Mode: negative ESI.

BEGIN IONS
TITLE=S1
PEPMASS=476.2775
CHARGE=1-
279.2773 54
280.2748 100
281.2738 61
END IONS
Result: Composition C23H43NO7P-; not identified further. This scan alone may not settle the call. Retention time: 4710 s. Energy setting: 35.

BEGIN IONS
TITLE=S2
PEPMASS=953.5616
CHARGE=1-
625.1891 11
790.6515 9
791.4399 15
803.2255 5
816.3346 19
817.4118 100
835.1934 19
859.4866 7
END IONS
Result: Composition C46H87N2O14P2-; not identified further. This ion alone may not settle the call. Some main peaks are unassigned, so the spectrum may be mixed. Retention time: 4711 s. Energy setting: 35.

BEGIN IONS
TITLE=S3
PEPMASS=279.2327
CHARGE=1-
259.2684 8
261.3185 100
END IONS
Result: Ion formula probably C18H31O2-. Some main peaks are unassigned, so the spectrum may be mixed. Retention time: 4711 s. Energy setting: 35.

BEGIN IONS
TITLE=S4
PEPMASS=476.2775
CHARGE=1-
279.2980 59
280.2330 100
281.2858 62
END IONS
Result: C23H43NO7P-; most likely C23H44NO7P as [M-H]-. No structure assigned. Class: Glycerophospholipids. This scan alone may not settle the call. Retention time: 4712 s. Energy setting: 35.
Assigned peaks: 281.2858 = C19H37O-

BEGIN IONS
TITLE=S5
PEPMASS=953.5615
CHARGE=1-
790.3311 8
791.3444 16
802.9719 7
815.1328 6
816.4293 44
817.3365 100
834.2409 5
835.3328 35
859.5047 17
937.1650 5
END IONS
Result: Composition C46H87N2O14P2-; not identified further. This ion alone may not settle the call. Some main peaks are unassigned, so the spectrum may be mixed. Retention time: 4712 s. Energy setting: 35.

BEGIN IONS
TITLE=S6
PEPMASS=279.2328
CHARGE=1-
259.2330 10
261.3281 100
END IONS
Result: Ion formula probably C18H31O2-. Some main peaks are unassigned, so the spectrum may be mixed. Retention time: 4713 s. Energy setting: 35.

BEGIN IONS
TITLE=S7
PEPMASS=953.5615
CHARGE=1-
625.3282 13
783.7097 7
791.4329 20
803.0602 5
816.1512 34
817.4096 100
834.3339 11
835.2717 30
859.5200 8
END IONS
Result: Composition C46H87N2O14P2-; not identified further. This ion alone may not settle the call. Some main peaks are unassigned, so the spectrum may be mixed. Retention time: 4714 s. Energy setting: 35.

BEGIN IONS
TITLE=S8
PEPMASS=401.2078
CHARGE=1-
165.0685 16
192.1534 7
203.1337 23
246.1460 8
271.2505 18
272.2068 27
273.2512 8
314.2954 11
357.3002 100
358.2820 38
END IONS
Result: Ion formula probably C22H29N2O5-. Some main peaks are unassigned, so the spectrum may be mixed. Retention time: 4720 s. Energy setting: 35.

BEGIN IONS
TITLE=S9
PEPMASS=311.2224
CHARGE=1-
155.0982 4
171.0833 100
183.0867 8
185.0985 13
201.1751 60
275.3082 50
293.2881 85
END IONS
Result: Ion formula probably C18H31O4-. Some main peaks are unassigned, so the spectrum may be mixed. Retention time: 4724 s. Energy setting: 35.

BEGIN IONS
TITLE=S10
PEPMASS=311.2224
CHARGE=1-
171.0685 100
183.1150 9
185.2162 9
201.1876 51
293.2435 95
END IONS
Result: Ion formula probably C18H31O4-. Some main peaks are unassigned, so the spectrum may be mixed. Retention time: 4729 s. Energy setting: 35.

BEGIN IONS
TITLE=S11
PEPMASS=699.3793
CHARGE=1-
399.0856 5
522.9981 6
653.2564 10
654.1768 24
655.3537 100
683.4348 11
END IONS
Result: Ranked ion formulas (unconfirmed): C45H51N2O5- (score 0.10, explains 31%). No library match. Retention time: 4738 s. Energy setting: 35.

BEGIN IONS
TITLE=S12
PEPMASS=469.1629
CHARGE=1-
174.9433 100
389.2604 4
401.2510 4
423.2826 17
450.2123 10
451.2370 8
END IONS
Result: Ranked ion formulas (unconfirmed): C23H30ClO8- (score 0.20, explains 30%). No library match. Retention time: 4744 s. Energy setting: 35.

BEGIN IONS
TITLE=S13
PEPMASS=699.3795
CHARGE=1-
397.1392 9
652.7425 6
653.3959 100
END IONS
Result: Ion formula probably C32H59O16-. This ion alone may not settle the call. Some main peaks are unassigned, so the spectrum may be mixed. Retention time: 4756 s. Energy setting: 35.

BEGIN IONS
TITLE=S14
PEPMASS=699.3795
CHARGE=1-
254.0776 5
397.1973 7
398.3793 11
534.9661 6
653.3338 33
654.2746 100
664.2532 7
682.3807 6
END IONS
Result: Ion formula probably C32H59O16-. This ion alone may not settle the call. Some main peaks are unassigned, so the spectrum may be mixed. Retention time: 4756 s. Energy setting: 35.

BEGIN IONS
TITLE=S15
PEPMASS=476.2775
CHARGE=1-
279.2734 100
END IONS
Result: Composition C23H43NO7P-; not identified further. This scan alone may not settle the call. Retention time: 4775 s. Energy setting: 35.

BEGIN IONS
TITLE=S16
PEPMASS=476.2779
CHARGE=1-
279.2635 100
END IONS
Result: Composition C23H43NO7P-; not identified further. This scan alone may not settle the call. Retention time: 4778 s. Energy setting: 35.

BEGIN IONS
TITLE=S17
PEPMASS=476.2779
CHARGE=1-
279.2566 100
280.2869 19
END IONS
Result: C23H43NO7P-; most likely C23H44NO7P as [M-H]-. No structure assigned. Class: Glycerophospholipids. This scan alone may not settle the call. Retention time: 4779 s. Energy setting: 35.

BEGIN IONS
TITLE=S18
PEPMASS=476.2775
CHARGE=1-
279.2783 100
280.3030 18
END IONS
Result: Composition C23H43NO7P-; not identified further. This scan alone may not settle the call. Retention time: 4782 s. Energy setting: 35.

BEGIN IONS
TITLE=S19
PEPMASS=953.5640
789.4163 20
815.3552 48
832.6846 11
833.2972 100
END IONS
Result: Ion formula probably C46H87N2O14P2-. This ion alone may not settle the call. Some main peaks are unassigned, so the spectrum may be mixed. Retention time: 4789 s. Energy setting: 35.

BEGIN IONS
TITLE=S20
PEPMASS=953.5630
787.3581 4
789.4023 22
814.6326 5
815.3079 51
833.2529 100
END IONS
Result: Ion formula probably C46H87N2O14P2-. This ion alone may not settle the call. Some main peaks are unassigned, so the spectrum may be mixed. Retention time: 4791 s. Energy setting: 35.

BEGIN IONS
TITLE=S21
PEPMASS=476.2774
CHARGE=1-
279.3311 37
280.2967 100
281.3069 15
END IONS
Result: Composition C23H43NO7P-; not identified further. This scan alone may not settle the call. Retention time: 4792 s. Energy setting: 35.

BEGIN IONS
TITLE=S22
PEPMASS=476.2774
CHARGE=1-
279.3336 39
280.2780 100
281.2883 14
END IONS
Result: A weak lead: LPE 18:2, C23H44NO7P, [M-H]-. This scan alone may not settle the call. Retention time: 4794 s. Energy setting: 35.

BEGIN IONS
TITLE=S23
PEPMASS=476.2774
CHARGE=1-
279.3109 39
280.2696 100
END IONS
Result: Ion formula probably C23H43NO7P-. This scan alone may not settle the call. Retention time: 4796 s. Energy setting: 35.

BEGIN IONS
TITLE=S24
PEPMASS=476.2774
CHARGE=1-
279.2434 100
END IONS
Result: Ion formula probably C23H43NO7P-. This scan alone may not settle the call. Retention time: 4804 s. Energy setting: 35.

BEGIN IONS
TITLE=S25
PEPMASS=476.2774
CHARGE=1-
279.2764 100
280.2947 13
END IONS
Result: Ion formula probably C23H43NO7P-. This scan alone may not settle the call. Retention time: 4806 s. Energy setting: 35.

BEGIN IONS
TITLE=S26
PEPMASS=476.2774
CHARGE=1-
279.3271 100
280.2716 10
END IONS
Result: Ion formula probably C23H43NO7P-. This scan alone may not settle the call. Retention time: 4808 s. Energy setting: 35.

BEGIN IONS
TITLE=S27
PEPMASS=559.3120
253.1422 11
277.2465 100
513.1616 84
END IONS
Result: Ion formula probably C28H47O11-. This scan alone may not settle the call. Some main peaks are unassigned, so the spectrum may be mixed. Retention time: 4817 s. Energy setting: 35.

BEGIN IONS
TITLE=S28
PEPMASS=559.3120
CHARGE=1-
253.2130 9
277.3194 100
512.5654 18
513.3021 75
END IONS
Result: Ion formula probably C28H47O11-. Some main peaks are unassigned, so the spectrum may be mixed. Retention time: 4819 s. Energy setting: 35.

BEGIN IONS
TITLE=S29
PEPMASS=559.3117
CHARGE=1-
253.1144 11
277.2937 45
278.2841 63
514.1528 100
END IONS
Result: Ion formula probably C28H47O11-. This scan alone may not settle the call. Some main peaks are unassigned, so the spectrum may be mixed. Retention time: 4822 s. Energy setting: 35.

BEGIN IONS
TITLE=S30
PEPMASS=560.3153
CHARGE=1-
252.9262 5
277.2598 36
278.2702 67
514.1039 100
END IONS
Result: Ion formula probably C28H47O11-. The selected precursor is its M+1 isotope peak. Retention time: 4824 s. Energy setting: 35.

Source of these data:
Listed for the study as a whole: Petroselinum crispum, blank sample
MS platform: LTQ-FT (Thermo Fisher Scientific)
Sample: cultivar: Paramount; treatment: cultivation shelf grown, 34S labeled; tissue: root
Project: LC-MS analysis of parsley
Accession: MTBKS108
